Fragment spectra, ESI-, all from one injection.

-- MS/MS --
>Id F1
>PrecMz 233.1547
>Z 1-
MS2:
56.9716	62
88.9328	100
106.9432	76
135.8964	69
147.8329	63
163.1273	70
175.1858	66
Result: Tentative composition C15H21O2-. Much of the strong signal is not assigned to this ion. The spectrum may be mixed. Eluted at 897 s. CE 35.

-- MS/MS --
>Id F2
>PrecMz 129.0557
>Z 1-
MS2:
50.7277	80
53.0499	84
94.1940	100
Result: Composition C6H9O3-; not identified further. A better scan would help confirm this. Much of the strong signal is not assigned to this ion. Eluted at 899 s. CE 35.

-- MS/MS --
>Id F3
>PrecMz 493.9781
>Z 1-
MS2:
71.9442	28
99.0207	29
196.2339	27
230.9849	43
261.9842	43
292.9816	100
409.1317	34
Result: Likely inorganic or metal-containing ion. Eluted at 899 s. CE 35.

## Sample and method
Organism or sample type: Homo sapiens
Acquired on: Thermo Orbitrap Fusion Lumos Tribrid
Clinical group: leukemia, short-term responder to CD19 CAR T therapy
Method: reversed-phase negative
Time: day 28 after CAR T infusion
Material: bone marrow serum
Treatment: CD19 CAR T cell therapy
Sample: outcome: Short term responders
Project: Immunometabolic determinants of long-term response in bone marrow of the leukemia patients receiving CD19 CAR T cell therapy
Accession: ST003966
